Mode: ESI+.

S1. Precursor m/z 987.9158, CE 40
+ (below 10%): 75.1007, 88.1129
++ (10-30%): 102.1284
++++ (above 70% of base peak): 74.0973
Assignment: Tentative composition C63H120NO6+. Likely class: Glycerolipids. What was isolated is the M+1 isotope of that ion. RT = 11.4 min

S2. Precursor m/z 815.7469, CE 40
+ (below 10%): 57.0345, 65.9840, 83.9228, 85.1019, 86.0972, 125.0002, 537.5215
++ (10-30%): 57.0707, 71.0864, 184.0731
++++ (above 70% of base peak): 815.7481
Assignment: Low-mass fragments fit 86.0972 C5H12N+, 85.1019 C6H13+, 71.0864 C5H11+, 57.0707 C4H9+. RT = 11.5 min

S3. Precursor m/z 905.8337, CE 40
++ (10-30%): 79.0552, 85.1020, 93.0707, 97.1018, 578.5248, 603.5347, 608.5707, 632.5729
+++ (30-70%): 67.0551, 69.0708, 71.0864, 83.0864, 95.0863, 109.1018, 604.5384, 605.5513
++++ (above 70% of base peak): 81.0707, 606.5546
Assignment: The ion is C57H110NO6+. Likely class: Glycerolipids. What was isolated is the M+1 isotope of that ion. RT = 11.5 min

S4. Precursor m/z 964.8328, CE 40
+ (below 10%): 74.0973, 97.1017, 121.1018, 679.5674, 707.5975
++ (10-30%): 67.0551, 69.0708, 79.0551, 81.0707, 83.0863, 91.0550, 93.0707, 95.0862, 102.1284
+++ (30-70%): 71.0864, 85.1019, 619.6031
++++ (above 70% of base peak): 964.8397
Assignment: Tentative composition C62H110NO6+. The spectrum may be mixed. RT = 11.6 min.
Peaks:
67.0551 = C5H7+
69.0708 = C5H9+
71.0864 = C5H11+
79.0551 = C6H7+
81.0707 = C6H9+
83.0863 = C6H11+
85.1019 = C6H13+
91.0550 = C7H7+
93.0707 = C7H9+
95.0862 = C7H11+
97.1017 = C7H13+
121.1018 = C9H13+
964.8397 = precursor

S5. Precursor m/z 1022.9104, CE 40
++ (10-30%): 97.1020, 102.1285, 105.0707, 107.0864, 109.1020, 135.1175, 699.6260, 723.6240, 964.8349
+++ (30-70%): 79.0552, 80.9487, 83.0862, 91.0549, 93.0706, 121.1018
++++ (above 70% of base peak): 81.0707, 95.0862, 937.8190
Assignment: Low-mass fragments fit 135.1175 C10H15+, 121.1018 C9H13+, 109.1020 C8H13+, 107.0864 C8H11+, 105.0707 C8H9+, 102.1285 C6H16N+, 97.1020 C7H13+, 95.0862 C7H11+, 93.0706 C7H9+, 91.0549 C7H7+, 83.0862 C6H11+, 81.0707 C6H9+, 79.0552 C6H7+. RT = 11.7 min

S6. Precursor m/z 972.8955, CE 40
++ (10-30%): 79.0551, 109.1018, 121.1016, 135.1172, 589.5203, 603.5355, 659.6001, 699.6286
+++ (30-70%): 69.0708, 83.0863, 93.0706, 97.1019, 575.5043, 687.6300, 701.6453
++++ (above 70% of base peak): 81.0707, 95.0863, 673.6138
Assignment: The ion is C62H118NO6+. Likely class: Glycerolipids. RT = 11.9 min.
Peaks:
69.0708 = C5H9+
79.0551 = C6H7+
81.0707 = C6H9+
83.0863 = C6H11+
93.0706 = C7H9+
95.0863 = C7H11+
97.1019 = C7H13+
109.1018 = C8H13+
121.1016 = C9H13+
135.1172 = C10H15+
659.6001 = C43H79O4+

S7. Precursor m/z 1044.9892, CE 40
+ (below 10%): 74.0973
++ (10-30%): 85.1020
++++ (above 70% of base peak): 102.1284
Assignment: Tentative composition C67H130NO6+. RT = 12.0 min.
Peaks:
85.1020 = C6H13+

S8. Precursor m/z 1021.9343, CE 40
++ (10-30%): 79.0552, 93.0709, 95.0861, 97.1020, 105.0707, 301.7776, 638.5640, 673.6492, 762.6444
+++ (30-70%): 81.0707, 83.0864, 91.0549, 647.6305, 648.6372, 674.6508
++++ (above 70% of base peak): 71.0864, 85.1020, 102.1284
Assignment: Low-mass fragments fit 105.0707 C8H9+, 102.1284 C6H16N+, 97.1020 C7H13+, 95.0861 C7H11+, 93.0709 C7H9+, 91.0549 C7H7+, 85.1020 C6H13+, 83.0864 C6H11+, 81.0707 C6H9+, 79.0552 C6H7+, 71.0864 C5H11+. RT = 12.0 min

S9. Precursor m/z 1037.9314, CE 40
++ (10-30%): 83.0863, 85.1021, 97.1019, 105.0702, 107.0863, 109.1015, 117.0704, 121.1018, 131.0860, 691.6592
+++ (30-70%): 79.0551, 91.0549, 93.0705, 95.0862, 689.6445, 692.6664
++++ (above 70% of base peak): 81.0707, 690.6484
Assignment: The ion is C67H122NO6+. Likely class: Glycerolipids. What was isolated is the M+1 isotope of that ion. RT = 12.0 min

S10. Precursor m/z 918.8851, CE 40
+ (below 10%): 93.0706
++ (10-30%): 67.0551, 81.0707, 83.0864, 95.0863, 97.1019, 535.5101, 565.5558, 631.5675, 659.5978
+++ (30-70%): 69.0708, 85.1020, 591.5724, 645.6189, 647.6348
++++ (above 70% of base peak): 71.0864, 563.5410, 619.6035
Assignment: The ion is C59H116NO5+. RT = 12.0 min

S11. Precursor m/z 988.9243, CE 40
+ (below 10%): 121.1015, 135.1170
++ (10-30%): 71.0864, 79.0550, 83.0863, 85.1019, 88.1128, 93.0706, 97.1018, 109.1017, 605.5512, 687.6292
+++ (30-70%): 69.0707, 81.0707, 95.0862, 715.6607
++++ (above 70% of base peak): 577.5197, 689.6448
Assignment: The ion is C63H122NO6+. RT = 12.0 min

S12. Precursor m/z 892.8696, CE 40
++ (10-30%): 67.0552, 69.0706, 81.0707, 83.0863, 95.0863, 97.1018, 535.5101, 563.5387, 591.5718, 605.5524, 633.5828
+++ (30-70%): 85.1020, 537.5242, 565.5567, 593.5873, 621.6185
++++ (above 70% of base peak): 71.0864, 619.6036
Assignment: Tentative composition C57H114NO5+. RT = 12.1 min

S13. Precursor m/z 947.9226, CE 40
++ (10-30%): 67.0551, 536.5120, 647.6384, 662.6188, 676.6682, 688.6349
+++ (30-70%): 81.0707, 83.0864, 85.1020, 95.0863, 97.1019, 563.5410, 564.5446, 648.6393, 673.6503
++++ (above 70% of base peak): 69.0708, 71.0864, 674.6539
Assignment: Tentative composition C61H120NO5+. What was isolated is the M+1 isotope of that ion. RT = 12.1 min

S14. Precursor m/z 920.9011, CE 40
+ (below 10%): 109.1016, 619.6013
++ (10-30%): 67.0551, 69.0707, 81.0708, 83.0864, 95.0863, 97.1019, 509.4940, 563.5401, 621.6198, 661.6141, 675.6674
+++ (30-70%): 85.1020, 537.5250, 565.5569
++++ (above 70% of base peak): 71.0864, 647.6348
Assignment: The ion is C59H118NO5+. Likely class: Glycerolipids. RT = 12.1 min.
Peaks:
67.0551 = C5H7+
69.0707 = C5H9+
71.0864 = C5H11+
81.0708 = C6H9+
83.0864 = C6H11+
85.1020 = C6H13+
95.0863 = C7H11+
97.1019 = C7H13+
109.1016 = C8H13+
565.5569 = C37H73O3+
621.6198 = C41H81O3+
675.6674 = C45H87O3+

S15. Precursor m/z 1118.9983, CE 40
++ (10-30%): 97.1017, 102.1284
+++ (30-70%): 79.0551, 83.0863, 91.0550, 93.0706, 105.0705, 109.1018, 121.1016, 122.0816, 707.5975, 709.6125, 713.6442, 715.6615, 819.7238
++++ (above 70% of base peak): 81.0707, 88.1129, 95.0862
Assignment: Low-mass fragments fit 122.0816 C4H12NO3+, 121.1016 C9H13+, 109.1018 C8H13+, 105.0705 C8H9+, 102.1284 C6H16N+, 97.1017 C7H13+, 95.0862 C7H11+, 93.0706 C7H9+, 91.0550 C7H7+, 88.1129 C5H14N+, 83.0863 C6H11+, 81.0707 C6H9+, 79.0551 C6H7+. RT = 12.1 min

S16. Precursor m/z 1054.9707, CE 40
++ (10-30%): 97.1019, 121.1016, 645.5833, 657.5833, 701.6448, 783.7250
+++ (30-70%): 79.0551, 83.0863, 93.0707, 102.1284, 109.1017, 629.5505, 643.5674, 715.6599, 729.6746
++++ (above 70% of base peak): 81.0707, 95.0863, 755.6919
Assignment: Low-mass fragments fit 121.1016 C9H13+, 109.1017 C8H13+, 102.1284 C6H16N+, 97.1019 C7H13+, 95.0863 C7H11+, 93.0707 C7H9+, 83.0863 C6H11+, 81.0707 C6H9+, 79.0551 C6H7+. RT = 12.1 min

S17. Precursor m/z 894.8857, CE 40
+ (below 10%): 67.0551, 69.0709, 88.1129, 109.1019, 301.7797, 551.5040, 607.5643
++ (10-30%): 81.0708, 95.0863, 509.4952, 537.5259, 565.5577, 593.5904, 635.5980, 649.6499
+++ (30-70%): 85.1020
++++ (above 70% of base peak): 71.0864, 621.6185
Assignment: Tentative composition C57H116NO5+. RT = 12.1 min.
Peaks:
67.0551 = C5H7+
69.0709 = C5H9+
71.0864 = C5H11+
81.0708 = C6H9+
85.1020 = C6H13+
95.0863 = C7H11+
109.1019 = C8H13+
509.4952 = C33H65O3+
537.5259 = C35H69O3+
565.5577 = C37H73O3+
593.5904 = C39H77O3+

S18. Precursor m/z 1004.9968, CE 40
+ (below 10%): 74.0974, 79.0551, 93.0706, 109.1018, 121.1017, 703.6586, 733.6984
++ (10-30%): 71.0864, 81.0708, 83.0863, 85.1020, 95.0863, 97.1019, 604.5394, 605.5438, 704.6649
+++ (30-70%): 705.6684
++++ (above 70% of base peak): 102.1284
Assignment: Low-mass fragments fit 121.1017 C9H13+, 109.1018 C8H13+, 102.1284 C6H16N+, 97.1019 C7H13+, 95.0863 C7H11+, 93.0706 C7H9+, 85.1020 C6H13+, 83.0863 C6H11+, 81.0708 C6H9+, 79.0551 C6H7+, 74.0974 C4H12N+, 71.0864 C5H11+. The spectrum may be mixed. RT = 12.1 min

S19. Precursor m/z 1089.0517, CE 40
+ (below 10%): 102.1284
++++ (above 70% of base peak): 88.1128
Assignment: Tentative composition C70H138NO6+. RT = 12.2 min

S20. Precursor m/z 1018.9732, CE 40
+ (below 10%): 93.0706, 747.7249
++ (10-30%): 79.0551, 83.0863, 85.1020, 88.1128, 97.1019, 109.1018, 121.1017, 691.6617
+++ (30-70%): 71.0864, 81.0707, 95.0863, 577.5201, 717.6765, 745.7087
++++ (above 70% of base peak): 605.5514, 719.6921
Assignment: The ion is C65H128NO6+. RT = 12.2 min

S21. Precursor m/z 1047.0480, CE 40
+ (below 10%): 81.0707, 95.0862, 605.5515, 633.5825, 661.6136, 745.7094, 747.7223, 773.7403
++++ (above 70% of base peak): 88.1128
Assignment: Low-mass fragments fit 95.0862 C7H11+, 88.1128 C5H14N+, 81.0707 C6H9+. RT = 12.3 min

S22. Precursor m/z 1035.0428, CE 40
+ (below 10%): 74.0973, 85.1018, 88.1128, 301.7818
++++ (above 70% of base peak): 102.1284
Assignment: Low-mass fragments fit 102.1284 C6H16N+, 88.1128 C5H14N+, 85.1018 C6H13+, 74.0973 C4H12N+. RT = 12.3 min

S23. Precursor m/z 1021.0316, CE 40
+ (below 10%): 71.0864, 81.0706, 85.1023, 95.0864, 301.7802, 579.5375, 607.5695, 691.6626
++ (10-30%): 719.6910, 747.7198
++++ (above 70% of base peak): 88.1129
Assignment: Low-mass fragments fit 95.0864 C7H11+, 88.1129 C5H14N+, 81.0706 C6H9+, 71.0864 C5H11+. RT = 12.3 min

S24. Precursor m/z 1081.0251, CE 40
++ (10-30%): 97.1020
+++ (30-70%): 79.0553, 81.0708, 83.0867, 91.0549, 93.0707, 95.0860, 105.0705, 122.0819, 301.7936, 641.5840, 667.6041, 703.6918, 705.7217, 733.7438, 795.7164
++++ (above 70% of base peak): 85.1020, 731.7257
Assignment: Tentative composition C71H134NO5+. Another ion of the same compound would help confirm this. RT = 12.3 min.
Peaks:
79.0553 = C6H7+
81.0708 = C6H9+
83.0867 = C6H11+
85.1020 = C6H13+
91.0549 = C7H7+
93.0707 = C7H9+
95.0860 = C7H11+
97.1020 = C7H13+
105.0705 = C8H9+
122.0819 = C4H12NO3+
667.6041 = C45H79O3+
795.7164 = C52H93NO4+•

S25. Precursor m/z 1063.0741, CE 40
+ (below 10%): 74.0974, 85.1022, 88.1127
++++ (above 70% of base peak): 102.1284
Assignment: Tentative composition C69H140NO5+. RT = 12.3 min.
Peaks:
85.1022 = C6H13+

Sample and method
Species: Homo sapiens
Acquired on: Thermo Q Exactive HF hybrid Orbitrap
Strain: A549
Treatment: mock infection (DMEM only)
Material: A549 cells
Time: 4 days
Data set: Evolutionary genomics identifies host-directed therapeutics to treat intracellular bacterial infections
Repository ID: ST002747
